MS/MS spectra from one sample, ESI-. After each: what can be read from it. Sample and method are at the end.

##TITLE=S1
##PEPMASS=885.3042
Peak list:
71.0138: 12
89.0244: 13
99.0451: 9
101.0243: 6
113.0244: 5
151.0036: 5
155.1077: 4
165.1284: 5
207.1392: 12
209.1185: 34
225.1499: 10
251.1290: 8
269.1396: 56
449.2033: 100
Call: Fragments with one fitting formula: 101.0243 C4H5O3-, 99.0451 C5H7O2-, 89.0244 C3H5O3-, 71.0138 C3H3O2-. Energy setting: 27.5.

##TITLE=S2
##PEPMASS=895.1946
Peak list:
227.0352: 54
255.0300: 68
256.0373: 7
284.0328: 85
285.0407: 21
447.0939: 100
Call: Ion formula probably C42H39O22-. Likely class: Flavonoids. Energy setting: 27.5.
Peaks: 227.0352 C13H7O4-; 284.0328 C15H8O6-•; 285.0407 C15H9O6-; 447.0939 C21H19O11-

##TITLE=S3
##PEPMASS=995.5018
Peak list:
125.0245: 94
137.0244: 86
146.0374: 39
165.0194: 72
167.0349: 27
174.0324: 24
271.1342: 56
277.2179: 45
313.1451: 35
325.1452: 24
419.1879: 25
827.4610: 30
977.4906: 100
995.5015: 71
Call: Precursor loses H2O to 977.4906. Fragments with one fitting formula: 125.0245 C6H5O3-. Energy setting: 27.5.

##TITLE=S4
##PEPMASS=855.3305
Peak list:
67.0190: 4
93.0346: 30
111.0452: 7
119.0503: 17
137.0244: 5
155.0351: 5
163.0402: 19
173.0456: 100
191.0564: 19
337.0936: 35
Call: Fragments with one fitting formula: 111.0452 C6H7O2-, 93.0346 C6H5O-. Energy setting: 27.5.

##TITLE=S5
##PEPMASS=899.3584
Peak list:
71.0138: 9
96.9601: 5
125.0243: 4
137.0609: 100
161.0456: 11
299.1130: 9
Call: Fragments with one fitting formula: 161.0456 C6H9O5-, 71.0138 C3H3O2-. Energy setting: 27.5.

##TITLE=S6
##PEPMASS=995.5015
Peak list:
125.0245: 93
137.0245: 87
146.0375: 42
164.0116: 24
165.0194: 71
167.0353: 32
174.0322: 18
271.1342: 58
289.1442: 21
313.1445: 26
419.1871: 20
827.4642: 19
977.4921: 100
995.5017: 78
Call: Precursor loses H2O to 977.4921. Fragments with one fitting formula: 125.0245 C6H5O3-. Energy setting: 27.5.

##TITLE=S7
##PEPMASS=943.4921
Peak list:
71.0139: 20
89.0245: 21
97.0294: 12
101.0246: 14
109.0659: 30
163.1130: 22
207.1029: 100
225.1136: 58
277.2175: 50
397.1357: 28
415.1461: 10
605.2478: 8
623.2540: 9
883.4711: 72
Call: Ion formula probably C47H75O19-. Energy setting: 27.5.
Peaks: 71.0139 C3H3O2-; 89.0245 C3H5O3-; 97.0294 C5H5O2-; 101.0246 C4H5O3-; 109.0659 C7H9O-; 163.1130 C11H15O-; 207.1029 C12H15O3-; 225.1136 C12H17O4-; 277.2175 C18H29O2-; 397.1357 C15H25O12-; 415.1461 C15H27O13-; 605.2478 C27H41O15-; 883.4711 C45H71O17-

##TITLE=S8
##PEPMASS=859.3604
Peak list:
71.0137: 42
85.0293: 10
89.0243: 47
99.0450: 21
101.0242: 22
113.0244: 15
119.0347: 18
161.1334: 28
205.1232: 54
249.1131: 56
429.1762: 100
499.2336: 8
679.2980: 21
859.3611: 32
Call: Ion formula probably C40H59O20-. Energy setting: 27.5.
Peaks: 71.0137 C3H3O2-; 85.0293 C4H5O2-; 89.0243 C3H5O3-; 99.0450 C5H7O2-; 101.0242 C4H5O3-; 113.0244 C5H5O3-; 119.0347 C4H7O4-; 161.1334 C12H17-; 205.1232 C13H17O2-; 249.1131 C14H17O4-; 429.1762 C20H29O10-; 499.2336 C28H35O8-; 679.2980 C34H47O14-; 859.3611 C40H59O20- (precursor)

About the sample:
Organism listed for the study: Illicium henryi
Mass spectrometer: Q Exactive
Study: Reference metabolome of Illicium henryi, several tissues, redundant spectra removed
